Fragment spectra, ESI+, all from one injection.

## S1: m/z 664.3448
91.0542=33,
93.0693=48 C7H9+,
95.0855=31,
109.0951=37,
119.0844=52 C9H11+,
123.1148=44,
129.0592=37,
131.0873=43,
147.1140=38,
152.0735=37,
175.1486=36,
185.1294=43,
188.0887=135,
199.1490=40,
203.1790=61 C15H23+,
206.1015=40,
220.0366=288 C7H11NO5P+,
268.0598=64 C15H10NO4+,
269.2228=59,
286.0693=62 C15H12NO5+,
294.0764=38,
304.0750=38,
361.2727=999 C23H37O3+,
362.2743=318,
580.3027=35,
622.0328=79
-> Ion C31H55NO12P+, likely [M+H]+ of C31H54NO12P; structure open. Retention time: 370 s.
Possible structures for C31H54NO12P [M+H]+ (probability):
- 15% CCCCCC=CCC=CCC=CCC=CCCCC(=O)OC(CO)COP(=O)(O)OCCNCC1(O)OCC(O)C(O)C1O (in silico)
- 6% CCCCCC=CCC=CCC=CCC=CCCCC(=O)OCC(O)COP(=O)(O)OCCNCC1(O)OCC(O)C(O)C1O (in silico)
- 79% other

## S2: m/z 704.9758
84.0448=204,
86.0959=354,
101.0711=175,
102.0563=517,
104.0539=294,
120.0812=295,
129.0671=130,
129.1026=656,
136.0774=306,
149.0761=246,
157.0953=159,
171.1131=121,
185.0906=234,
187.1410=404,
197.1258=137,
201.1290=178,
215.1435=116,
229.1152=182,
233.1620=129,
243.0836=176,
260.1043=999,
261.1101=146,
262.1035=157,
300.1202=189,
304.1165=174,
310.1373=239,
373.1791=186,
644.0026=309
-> By mass alone: 101.0711 C4H9N2O+, 86.0959 C5H12N+, 84.0448 C4H6NO+. Often a marker: 86.0959 (leucine or isoleucine immonium), 84.0448 (glutamate or glutamine fragment); isomers are possible. Formula: undetermined. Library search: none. Retention time: 272 s.

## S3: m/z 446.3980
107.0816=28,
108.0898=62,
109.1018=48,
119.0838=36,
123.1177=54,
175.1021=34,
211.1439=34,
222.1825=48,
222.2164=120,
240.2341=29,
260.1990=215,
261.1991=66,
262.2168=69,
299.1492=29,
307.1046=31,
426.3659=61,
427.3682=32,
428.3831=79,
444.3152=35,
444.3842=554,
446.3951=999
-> Formula candidates: C29H52NO2+ (score 0.17, explains 29%). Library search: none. Retention time: 306 s.

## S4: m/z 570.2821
81.0684=44,
91.0530=86 C7H7+,
93.0683=107,
95.0857=52 C7H11+,
98.9831=69 H4O4P+,
104.1084=62,
105.0692=147 C8H9+,
107.0860=96 C8H11+,
117.0675=107,
119.0853=220 C9H11+,
121.1024=125,
129.0726=43,
131.0866=241,
133.1027=101,
135.0789=92,
143.0797=81,
145.1003=106 C11H13+,
147.1187=133,
157.1007=76 C12H13+,
159.1108=70,
173.0192=83,
173.1382=69,
184.0732=43 C5H15NO4P+,
185.1295=70,
207.9979=87,
385.2730=999 C25H37O3+,
386.2754=214,
387.2824=47
-> The ion is C28H45NO9P+. This scan alone may not settle the call. Retention time: 376 s.

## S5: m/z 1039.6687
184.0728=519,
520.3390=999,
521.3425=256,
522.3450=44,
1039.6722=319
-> Best ion formula, uncertain: C52H101N2O14P2+. This scan alone may not settle the call. Much of the strong signal is not assigned to this ion. Retention time: 381 s.

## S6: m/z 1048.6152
186.0762=37,
204.0788=49 C7H14N3O2S+,
337.2515=65,
395.2069=37,
462.2652=171,
480.2776=999,
481.2803=340,
482.2802=156,
498.2878=367,
499.2857=109,
514.2713=78,
516.2377=66,
516.2999=460,
517.3037=100,
518.3072=37,
533.3225=259,
534.3251=122,
535.2996=36,
535.3373=40,
538.2800=211,
539.2839=94,
554.2650=42,
1031.5900=516 C52H91N2O14S2+,
1031.7017=41,
1032.6072=403,
1033.5212=42,
1033.5902=280 C51H91N3O14S2+•,
1034.6016=40
-> [2M+NH4]+ of C26H45NO7S; a weak lead is Taurocholic acid, CC(CCC(=O)NCCS(=O)(=O)O)C1CCC2C3C(O)CC4CC(O)CCC4(C)C3CC(O)C12C or something close to it. Another ion of the same compound would help confirm this. Retention time: 261 s.

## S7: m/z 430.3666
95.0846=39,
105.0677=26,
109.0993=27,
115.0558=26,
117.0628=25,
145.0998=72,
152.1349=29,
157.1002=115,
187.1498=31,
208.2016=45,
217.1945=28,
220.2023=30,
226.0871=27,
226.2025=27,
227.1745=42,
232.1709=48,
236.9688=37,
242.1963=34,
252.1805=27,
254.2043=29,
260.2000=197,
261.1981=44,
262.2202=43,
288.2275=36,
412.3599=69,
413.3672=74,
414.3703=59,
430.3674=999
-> Best ion formula, uncertain: C28H48NO2+. Retention time: 286 s.

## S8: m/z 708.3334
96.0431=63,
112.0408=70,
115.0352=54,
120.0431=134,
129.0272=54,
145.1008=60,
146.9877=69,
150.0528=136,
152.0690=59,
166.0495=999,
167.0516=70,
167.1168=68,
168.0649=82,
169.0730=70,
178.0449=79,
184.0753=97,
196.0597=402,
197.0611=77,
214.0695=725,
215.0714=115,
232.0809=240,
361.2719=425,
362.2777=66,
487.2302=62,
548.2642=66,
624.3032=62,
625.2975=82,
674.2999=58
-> By mass alone: 168.0649 C8H10NO3+, 145.1008 C11H13+. Formula: undetermined. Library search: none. Retention time: 375 s.

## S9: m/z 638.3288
91.0524=62,
98.9832=105 H4O4P+,
105.0713=83,
109.1008=77 C8H13+,
119.0853=85 C9H11+,
123.1163=95 C9H15+,
131.0869=54,
133.0987=54,
135.1182=54,
145.1001=107 C11H13+,
155.0095=238 C3H8O5P+,
173.0204=134 C3H10O6P+,
175.1466=96 C13H19+,
177.1635=57 C13H21+,
185.1313=55 C14H17+,
189.1633=99 C14H21+,
191.1777=58,
203.1780=252 C15H23+,
204.1806=61,
215.1759=54,
261.0342=140,
269.2244=168 C20H29+,
287.2329=154,
317.0602=64,
335.0721=99 C9H20O11P+,
361.2727=999 C23H37O3+,
362.2760=350,
363.2715=77 C19H39O6+
-> A weak lead: LPI 20:4, C29H49O12P, [M+NH4]+. Retention time: 378 s.

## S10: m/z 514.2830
108.0079=113,
109.0975=145,
126.0220=999 C2H8NO3S+,
133.0997=218 C10H13+,
145.1008=135 C11H13+,
157.0983=111,
159.1149=374,
161.1320=285 C12H17+,
177.1268=184 C12H17O+,
189.1261=152 C13H17O+,
191.1472=106,
199.1523=122,
208.0612=253,
213.1647=191,
214.1662=125,
223.1464=152 C17H19+,
241.1592=111,
307.2404=137 C23H31+,
317.2221=151,
335.2336=312,
336.2380=263 C16H34NO6+,
337.2510=329 C24H33O+,
353.2477=493 C24H33O2+,
371.2549=122,
462.2617=229,
478.2579=186,
480.2700=186,
496.2688=125 C26H42NO6S+
-> Ion C26H44NO7S+, likely [M+H]+ of C26H43NO7S; structure open. Retention time: 268 s.
Possible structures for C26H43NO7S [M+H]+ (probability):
- 12% CC(CCC(=O)NCCS(=O)(=O)O)C1CCC2C3C(=O)C(O)C4CC(O)CCC4(C)C3CCC12C (in silico)
- 5% 7-oxo-taurodeoxycholate, CC(CCC(=O)NCCS(=O)(=O)O)C1CCC2C3C(=O)CC4CC(O)CCC4(C)C3CC(O)C12C
- 83% other

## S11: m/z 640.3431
91.0543=67 C7H7+,
95.0840=135,
98.9851=82,
105.0686=87 C8H9+,
107.0871=67,
117.0695=86 C9H9+,
119.0861=80 C9H11+,
121.1015=92 C9H13+,
133.1031=141,
147.1153=81,
149.0940=74,
155.0100=267 C3H8O5P+,
161.1298=76,
173.0192=110,
175.1468=121 C13H19+,
203.1744=101,
245.2246=70 C18H29+,
261.0316=133,
269.2246=201 C20H29+,
283.0206=327 C8H12O9P+,
287.2351=145 C20H31O+,
335.0700=84,
337.2758=190 C24H35N+•,
338.2704=71,
361.2727=999 C23H37O3+,
362.2771=225,
463.2210=77,
481.2370=78 C18H42O12P+
-> Best ion formula, uncertain: C29H55NO12P+. This scan alone may not settle the call. Retention time: 377 s.
Possible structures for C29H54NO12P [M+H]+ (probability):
- 12% CCCCCC=CCC=CCCCCCCCC(=O)OCC(O)COP(=O)(O)OCCNCC1(O)OCC(O)C(O)C1O
- 8% CCCCCC=CCC=CCCCCCCCC(=O)OC(CO)COP(=O)(O)OCCNCC1(O)OCC(O)C(O)C1O
- 80% other

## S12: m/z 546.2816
81.0719=162,
91.0545=440 C7H7+,
93.0655=161,
95.0855=220 C7H11+,
97.0630=144,
98.9835=248 H4O4P+,
105.0703=452 C8H9+,
107.0859=150 C8H11+,
119.0836=419,
121.1013=265 C9H13+,
129.0563=354 C9H7N+•,
131.0848=315 C10H11+,
133.1007=502 C10H13+,
135.1170=134 C10H15+,
145.1010=256 C11H13+,
147.1147=235,
157.0983=160,
161.1307=169,
171.1152=325,
173.0209=233 C3H10O6P+,
175.1097=148,
175.1464=206,
185.1325=156 C14H17+,
189.1636=134 C14H21+,
203.1794=515 C15H23+,
269.2303=202,
361.2740=999 C23H37O3+,
362.2773=272
-> Probably LPS 20:4, C26H44NO9P, as [M+H]+. Retention time: 375 s.

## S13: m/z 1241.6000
155.0098=87 C3H8O5P+,
203.1802=35,
245.2299=57,
269.2265=114 C20H29+,
270.2335=63,
287.2374=164,
288.2385=79,
317.0658=160 C16H13O7+,
335.0711=117 C9H20O11P+,
361.2717=999 C23H37O3+,
362.2758=249,
363.2745=45,
441.2332=56,
449.2972=38,
585.2804=41,
603.2938=161,
604.2911=81,
621.3058=45,
622.0011=33,
622.0454=35,
643.2797=38
-> A weak lead: LPI 20:4, C29H49O12P, [2M+H]+. Another ion of the same compound would help confirm this. Retention time: 378 s.

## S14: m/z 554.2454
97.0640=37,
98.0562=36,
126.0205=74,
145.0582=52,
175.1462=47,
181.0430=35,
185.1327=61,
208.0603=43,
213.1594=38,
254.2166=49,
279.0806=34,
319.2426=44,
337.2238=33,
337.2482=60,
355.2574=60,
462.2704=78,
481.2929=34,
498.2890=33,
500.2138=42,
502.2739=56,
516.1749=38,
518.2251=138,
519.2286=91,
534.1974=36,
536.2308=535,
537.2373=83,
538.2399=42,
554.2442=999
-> Precursor loses 2 H2O to 518.2251. Formula: undetermined. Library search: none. Retention time: 260 s.

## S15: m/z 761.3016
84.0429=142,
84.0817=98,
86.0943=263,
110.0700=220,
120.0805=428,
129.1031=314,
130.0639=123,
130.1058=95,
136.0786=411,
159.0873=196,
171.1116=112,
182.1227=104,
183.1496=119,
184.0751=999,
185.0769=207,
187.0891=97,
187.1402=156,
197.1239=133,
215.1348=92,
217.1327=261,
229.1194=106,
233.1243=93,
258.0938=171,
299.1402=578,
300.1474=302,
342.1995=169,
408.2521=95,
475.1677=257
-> By mass alone: 130.0639 C9H8N+, 120.0805 C8H10N+. Often a marker: 120.0805 (phenylalanine immonium); isomers are possible. Formula: undetermined. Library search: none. Retention time: 343 s.

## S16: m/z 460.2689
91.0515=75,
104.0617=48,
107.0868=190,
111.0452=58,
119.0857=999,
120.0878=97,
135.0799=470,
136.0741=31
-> By mass alone: 135.0799 C9H11O+, 119.0857 C9H11+. Formula: undetermined. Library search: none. Retention time: 360 s.

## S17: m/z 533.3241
126.0206=999,
131.0845=91 C10H11+,
135.1197=128,
147.1190=136 C8H19S+,
149.1338=105,
159.1179=341,
161.1313=181 C12H17+,
173.1344=131 C10H21S+,
175.1478=164 C13H19+,
187.1462=98,
199.1484=144 C15H19+,
208.0647=439,
211.1495=99,
213.1608=123,
223.1465=95,
255.1717=100,
300.1238=137,
319.2429=433 C21H35S+,
320.2518=132 C21H36S+•,
337.2521=858,
338.2530=269,
355.2608=383 C24H35O2+,
450.2687=141,
462.2680=905,
463.2762=182,
480.2804=506,
481.2802=351,
518.2209=188
-> [M+NH4]+ of C26H45NO7S; best candidate, uncertain: taurohyocholic acid, CC(CCC(=O)NCCS(=O)(=O)O)C1CCC2C3C(O)C(O)C4CC(O)CCC4(C)C3CCC12C. Likely class: Steroids and steroid derivatives. Retention time: 257 s.
Possible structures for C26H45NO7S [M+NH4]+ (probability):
- 66% taurohyocholic acid, CC(CCC(=O)NCCS(=O)(=O)O)C1CCC2C3C(O)C(O)C4CC(O)CCC4(C)C3CCC12C
- 5% CC(CCC(=O)NCCS(=O)(=O)O)C1CCC2C3(O)CCC4CC(O)CCC4(C)C3CC(O)C12C
- 29% other

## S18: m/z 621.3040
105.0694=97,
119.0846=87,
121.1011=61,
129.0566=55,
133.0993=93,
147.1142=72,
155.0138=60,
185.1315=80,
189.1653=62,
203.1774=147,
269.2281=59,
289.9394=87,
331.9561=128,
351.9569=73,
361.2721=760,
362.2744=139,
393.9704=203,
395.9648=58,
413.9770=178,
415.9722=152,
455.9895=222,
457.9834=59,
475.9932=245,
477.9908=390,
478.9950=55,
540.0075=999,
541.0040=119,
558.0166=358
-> The ion is C29H50O12P+. Much of the strong signal is not assigned to this ion. Retention time: 371 s.

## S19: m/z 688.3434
119.0855=32,
133.1015=37,
152.0687=35,
188.0938=116,
206.1008=43 C8H16NO5+,
220.0362=147 C7H11NO5P+,
268.0580=82 C8H15NO7P+,
286.0688=45,
290.0383=48,
304.0762=58,
326.0625=88 C10H17NO9P+,
385.2735=999 C25H37O3+,
386.2772=214,
387.2784=57
-> Best ion formula, uncertain: C33H55NO12P+. Retention time: 368 s.
Possible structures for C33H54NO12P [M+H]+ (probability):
- 33% CCC=CCC=CCC=CCC=CCC=CCC=CCCC(=O)OC(CO)COP(=O)(O)OCCNCC1(O)OCC(O)C(O)C1O
- 14% CCC=CCC=CCC=CCC=CCC=CCC=CCCC(=O)OCC(O)COP(=O)(O)OCCNCC1(O)OCC(O)C(O)C1O
- 53% other

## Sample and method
Organism: Mus musculus
Acquired on: maXis
Treatment: antibiotics and bile acid gavage
Material: liver
Dataset: Antibiotic Mice Liver data
